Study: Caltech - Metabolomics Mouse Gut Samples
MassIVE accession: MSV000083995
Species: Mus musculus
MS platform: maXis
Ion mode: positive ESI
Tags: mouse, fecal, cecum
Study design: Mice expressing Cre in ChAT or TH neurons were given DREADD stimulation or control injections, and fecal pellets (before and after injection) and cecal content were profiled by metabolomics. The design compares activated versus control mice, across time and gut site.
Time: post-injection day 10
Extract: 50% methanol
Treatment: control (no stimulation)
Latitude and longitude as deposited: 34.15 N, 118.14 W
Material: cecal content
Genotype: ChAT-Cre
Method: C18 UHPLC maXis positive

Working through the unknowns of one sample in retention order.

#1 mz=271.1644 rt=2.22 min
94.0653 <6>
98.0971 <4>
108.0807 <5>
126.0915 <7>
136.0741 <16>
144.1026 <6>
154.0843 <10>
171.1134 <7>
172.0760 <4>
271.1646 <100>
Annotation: Tentative composition C13H23N2O4+. A better scan would help confirm this. Estimated probability 0.80.
Assigned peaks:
271.1646 = precursor
154.0843 = C8H12NO2+
136.0741 = C8H10NO+
126.0915 = C7H12NO+
108.0807 = C7H10N+
94.0653 = C6H8N+

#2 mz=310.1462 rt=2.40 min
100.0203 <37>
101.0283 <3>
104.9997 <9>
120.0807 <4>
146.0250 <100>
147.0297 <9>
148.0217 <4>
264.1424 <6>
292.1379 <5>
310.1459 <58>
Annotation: The ion is C16H24NO3S+. A better scan would help confirm this.

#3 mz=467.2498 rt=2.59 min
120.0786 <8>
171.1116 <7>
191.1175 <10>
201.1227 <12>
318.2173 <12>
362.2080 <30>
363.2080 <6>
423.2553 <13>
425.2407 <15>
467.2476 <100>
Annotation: C22H35N4O7+; most likely C22H34N4O7 as [M+H]+. No structure assigned. Class: Carboxylic acids and derivatives. A better scan would help confirm this. Estimated probability 0.76.
Structure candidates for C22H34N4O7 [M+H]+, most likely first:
CC(=O)NC(CCCCN=c1ccn(CCCCC(NC(C)=O)C(=O)O)c(C)c1O)C(=O)O, p=22%
other, p=78%
Assigned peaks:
467.2476 = precursor
423.2553 = C21H35N4O5+ (loss of CO2)
318.2173 = C20H30O3+•
201.1227 = C9H17N2O3+
191.1175 = C11H15N2O+
171.1116 = C8H15N2O2+

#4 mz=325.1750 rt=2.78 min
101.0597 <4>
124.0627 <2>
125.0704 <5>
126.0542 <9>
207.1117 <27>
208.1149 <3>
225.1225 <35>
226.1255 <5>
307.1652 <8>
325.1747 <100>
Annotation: Tentative composition C16H25N2O5+. This spectrum alone may not be enough to confirm it. Estimated probability 0.62.
Assigned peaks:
325.1747 = precursor
225.1225 = C11H17N2O3+
207.1117 = C11H15N2O2+
126.0542 = C6H8NO2+
125.0704 = C6H9N2O+
101.0597 = C5H9O2+

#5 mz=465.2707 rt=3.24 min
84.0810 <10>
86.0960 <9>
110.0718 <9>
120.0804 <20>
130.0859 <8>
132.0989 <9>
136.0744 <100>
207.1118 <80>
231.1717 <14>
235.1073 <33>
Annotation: C23H37N4O6+; most likely C23H36N4O6 as [M+H]+. No structure assigned. Estimated probability 0.80.
Assigned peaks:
235.1073 = C12H15N2O3+
207.1118 = C11H15N2O2+
136.0744 = C8H10NO+
130.0859 = C6H12NO2+
120.0804 = C8H10N+
86.0960 = C5H12N+
84.0810 = C5H10N+

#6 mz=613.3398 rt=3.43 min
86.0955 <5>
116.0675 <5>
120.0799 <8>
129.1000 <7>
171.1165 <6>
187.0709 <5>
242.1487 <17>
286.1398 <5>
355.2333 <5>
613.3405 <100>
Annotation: By mass alone: 171.1165 C13H15+, 120.0799 C8H10N+, 86.0955 C5H12N+. Often a marker: 120.0799 (phenylalanine immonium), 86.0955 (leucine or isoleucine immonium); isomers are possible.

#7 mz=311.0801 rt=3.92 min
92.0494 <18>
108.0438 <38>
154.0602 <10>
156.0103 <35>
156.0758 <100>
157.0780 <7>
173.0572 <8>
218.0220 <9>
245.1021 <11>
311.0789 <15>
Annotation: Likely Sulfadimethoxine, COc1cc(NS(=O)(=O)c2ccc(N)cc2)nc(OC)n1 (C12H14N4O4S, [M+H]+). Class: Benzene and substituted derivatives. Estimated probability 0.79.
Structure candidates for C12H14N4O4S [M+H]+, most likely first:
Sulfadimethoxine, COc1cc(NS(=O)(=O)c2ccc(N)cc2)nc(OC)n1, p=79%
sulphamoprine, COc1cc(OC)nc(NS(=O)(=O)c2ccc(N)cc2)n1, p=9%
Sulfadoxine, COc1ncnc(NS(=O)(=O)c2ccc(N)cc2)c1OC, p=5%
other, p=7%
Assigned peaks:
311.0789 = precursor
245.1021 = C12H13N4O2+ (loss of H2O2S)
218.0220 = C6H8N3O4S+ (loss of C6H7N)
156.0758 = C6H10N3O2+
156.0103 = C6H6NO2S+
154.0602 = C6H8N3O2+
108.0438 = C6H6NO+
92.0494 = C6H6N+

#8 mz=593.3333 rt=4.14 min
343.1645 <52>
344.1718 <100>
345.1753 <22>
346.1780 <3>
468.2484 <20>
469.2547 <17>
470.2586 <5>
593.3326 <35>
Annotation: C33H45N4O6+; most likely C33H44N4O6 as [M+H]+. No structure assigned. Estimated probability 0.74.
Structure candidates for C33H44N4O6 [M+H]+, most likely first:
CCC1=C(C)C(Cc2[nH]c(C=C3N=C(CC4NC(=O)C(C)C4CC)C(C)=C3CCC(=O)O)c(CCC(=O)O)c2C)NC1=O (in silico), p=16%
other, p=84%
Assigned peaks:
593.3326 = precursor
469.2547 = C28H37O6+
344.1718 = C22H22N3O+
343.1645 = C19H23N2O4+
